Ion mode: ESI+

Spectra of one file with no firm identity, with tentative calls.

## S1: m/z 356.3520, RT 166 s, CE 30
DOMINANT, over 60% | 356.352 [C22H46NO2+ precursor]
MINOR, 5 to 25% | 88.076 [C4H10NO+]
TRACE, up to 5% | 55.054 [C4H7+], 57.070 [C4H9+], 58.065 [C3H8N+], 69.070 [C5H9+], 70.065 [C4H8N+], 81.070 [C6H9+], 83.085 [C6H11+], 102.091 [C5H12NO+], 106.086 [C4H12NO2+], 123.117 [C9H15+], 229.120, 229.123, 229.125, 229.130, 229.133, 229.136, 229.139, 338.342 [C22H44NO+ (H2O lost)]
Result: Tentatively n-oleyldiethanolamine, CCCCCCCCC=CCCCCCCCCN(CCO)CCO or a related isomer (C22H45NO2, [M+H]+).
Candidates for C22H45NO2 [M+H]+, with the chance of each: n-oleyldiethanolamine, CCCCCCCCC=CCCCCCCCCN(CCO)CCO 0.68; something else 0.32

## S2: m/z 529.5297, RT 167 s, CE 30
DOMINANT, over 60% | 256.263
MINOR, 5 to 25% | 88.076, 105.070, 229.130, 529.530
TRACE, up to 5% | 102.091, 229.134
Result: Formula candidates: C32H69N2O3+ 0.86. If right, neutral C32H68N2O3, [M+H]+. Assuming C32H69N2O3+: fragments: 256.263 C16H34NO+, 105.070 C8H9+, 102.091 C5H12NO+, 88.076 C4H10NO+.

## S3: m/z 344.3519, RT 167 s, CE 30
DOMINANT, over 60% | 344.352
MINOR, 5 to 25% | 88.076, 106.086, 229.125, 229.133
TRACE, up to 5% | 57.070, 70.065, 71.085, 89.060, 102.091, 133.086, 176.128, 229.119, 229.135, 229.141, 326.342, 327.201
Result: Ion formula probably C21H46NO2+.

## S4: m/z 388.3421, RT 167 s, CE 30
DOMINANT, over 60% | 388.342 [C22H46NO4+ precursor]
MAJOR, 25 to 60% | 132.102 [C6H14NO2+]
MINOR, 5 to 25% | 70.065 [C4H8N+], 88.076 [C4H10NO+], 89.060, 150.112 [C6H16NO3+], 229.123, 229.130, 229.134, 269.247 [C17H33O2+], 283.263 [C18H35O2+], 371.227
TRACE, up to 5% | 57.070 [C4H9+], 71.085 [C5H11+], 109.101 [C8H13+], 133.086, 175.016, 229.126, 229.139, 326.305 [C20H40NO2+ (C2H6O2 lost)], 332.134
Result: Ion formula probably C22H46NO4+.
Candidates for C22H45NO4 [M+H]+, with the chance of each: 2-[2-(2-aminoethoxy)ethoxy]ethyl hexadecanoate, CCCCCCCCCCCCCCCC(=O)OCCOCCOCCN 0.12; 2-[bis(2-hydroxyethyl)amino]ethyl hexadecanoate, CCCCCCCCCCCCCCCC(=O)OCCN(CCO)CCO 0.09; something else 0.79

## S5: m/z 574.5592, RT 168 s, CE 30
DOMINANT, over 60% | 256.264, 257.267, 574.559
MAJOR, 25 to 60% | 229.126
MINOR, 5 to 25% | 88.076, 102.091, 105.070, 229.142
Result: Small ions: 105.070 C8H9+, 102.091 C5H12NO+, 88.076 C4H10NO+.

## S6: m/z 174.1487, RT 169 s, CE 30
DOMINANT, over 60% | 115.075 [C6H11O2+ (C3H9N lost)]
MAJOR, 25 to 60% | 174.149 [C9H20NO2+ precursor]
MINOR, 5 to 25% | 71.049 [C4H7O+]
Result: Tentatively Butyrylcholine, CCCC(=O)OCC[N+](C)(C)C (C9H20NO2, [M]+).
Candidates for C9H20NO2 [M]+, with the chance of each: Butyrylcholine, CCCC(=O)OCC[N+](C)(C)C 0.61; trimethyl-[2-(2-methylpropanoyloxy)ethyl]azanium, CC(C)C(=O)OCC[N+](C)(C)C 0.11; something else 0.28

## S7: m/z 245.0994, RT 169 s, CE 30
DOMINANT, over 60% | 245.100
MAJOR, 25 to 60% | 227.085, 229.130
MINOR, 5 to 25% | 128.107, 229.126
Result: Ion formula probably C9H18NaO6+. Another ion of the same compound would help confirm this.

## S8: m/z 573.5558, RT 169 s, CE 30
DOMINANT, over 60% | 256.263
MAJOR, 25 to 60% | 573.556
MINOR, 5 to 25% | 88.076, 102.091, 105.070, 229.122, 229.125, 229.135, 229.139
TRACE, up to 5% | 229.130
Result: Formula candidates: C34H73N2O4+ 0.81. Assuming C34H73N2O4+: peaks explained: 256.263 C16H34NO+, 105.070 C8H9+, 102.091 C5H12NO+, 88.076 C4H10NO+.

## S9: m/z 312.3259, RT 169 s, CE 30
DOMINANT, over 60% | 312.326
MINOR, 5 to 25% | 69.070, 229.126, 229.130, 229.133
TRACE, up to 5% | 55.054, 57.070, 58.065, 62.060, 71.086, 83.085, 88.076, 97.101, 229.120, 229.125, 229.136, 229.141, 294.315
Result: Ion formula probably C20H42NO+. The call may need more than this one scan.

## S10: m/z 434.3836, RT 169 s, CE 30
DOMINANT, over 60% | 434.384 [C24H52NO5+ precursor]
MINOR, 5 to 25% | 70.065 [C4H8N+], 328.321 [C20H42NO2+], 372.347 [C22H46NO3+ (C2H6O2 lost)]
TRACE, up to 5% | 57.070 [C4H9+], 71.085 [C5H11+], 72.081 [C4H10N+], 84.081 [C5H10N+], 86.096 [C5H12N+], 88.076 [C4H10NO+], 132.102 [C6H14NO2+], 146.118 [C7H16NO2+], 229.121, 229.127, 229.130, 229.132, 229.137, 240.269 [C16H34N+], 284.295 [C18H38NO+]
Result: Likely formula C24H51NO5 ([M+H]+, ion C24H52NO5+).
Candidates for C24H51NO5 [M+H]+, with the chance of each: CCCCCCCCCCCCCCN(CCOCCO)CCOCCOCCO (in silico) 0.22; something else 0.78

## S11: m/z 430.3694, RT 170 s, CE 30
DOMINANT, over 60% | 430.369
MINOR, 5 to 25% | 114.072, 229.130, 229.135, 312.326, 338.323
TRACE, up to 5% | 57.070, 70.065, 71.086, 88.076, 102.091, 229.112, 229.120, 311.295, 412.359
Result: Neutral losses: H2O to 412.359. Small ions: 102.091 C5H12NO+, 88.076 C4H10NO+, 71.086 C5H11+, 70.065 C4H8N+, 57.070 C4H9+. Possible markers: 70.065 (proline immonium).

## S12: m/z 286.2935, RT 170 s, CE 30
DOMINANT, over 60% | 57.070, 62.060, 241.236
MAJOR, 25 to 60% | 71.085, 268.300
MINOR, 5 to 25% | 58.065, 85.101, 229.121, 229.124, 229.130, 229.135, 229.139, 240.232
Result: Likely formula C17H36N2O ([M+H]+, ion C17H37N2O+). The selected precursor is its M+1 isotope peak.

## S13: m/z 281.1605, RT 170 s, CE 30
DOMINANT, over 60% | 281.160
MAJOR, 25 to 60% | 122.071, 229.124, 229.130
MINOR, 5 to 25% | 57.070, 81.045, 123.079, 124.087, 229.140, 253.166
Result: Neutral losses: CO to 253.166. Small ions: 124.087 C6H10N3+, 122.071 C6H8N3+, 81.045 C4H5N2+, 57.070 C4H9+.

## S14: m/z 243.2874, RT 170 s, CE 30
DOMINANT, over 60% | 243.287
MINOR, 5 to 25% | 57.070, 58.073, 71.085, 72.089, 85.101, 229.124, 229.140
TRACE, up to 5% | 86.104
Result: Unassigned.

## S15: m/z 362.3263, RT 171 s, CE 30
DOMINANT, over 60% | 362.326 [C20H44NO4+ precursor]
MAJOR, 25 to 60% | 300.290 [C18H38NO2+ (C2H6O2 lost)]
MINOR, 5 to 25% | 70.065 [C4H8N+]
TRACE, up to 5% | 57.070 [C4H9+], 132.102 [C6H14NO2+], 146.118 [C7H16NO2+], 212.237 [C14H30N+], 229.126, 229.130, 229.134
Result: Tentatively CCCCCCCCCCCCN(CCOCCO)CCOCCO or a related isomer (C20H43NO4, [M+H]+).
Candidates for C20H43NO4 [M+H]+, with the chance of each: CCCCCCCCCCCCN(CCOCCO)CCOCCO 0.63; something else 0.37

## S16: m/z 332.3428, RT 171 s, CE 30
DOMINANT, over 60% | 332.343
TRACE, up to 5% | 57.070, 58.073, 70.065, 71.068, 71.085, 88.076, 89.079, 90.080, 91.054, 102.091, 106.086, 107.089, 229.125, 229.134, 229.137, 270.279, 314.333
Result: Neutral losses: H2O to 314.333. Small ions: 106.086 C4H12NO2+, 102.091 C5H12NO+, 91.054 C7H7+, 88.076 C4H10NO+, 71.085 C5H11+, 70.065 C4H8N+, 57.070 C4H9+. Possible markers: 91.054 (benzyl or tropylium), 70.065 (proline immonium).
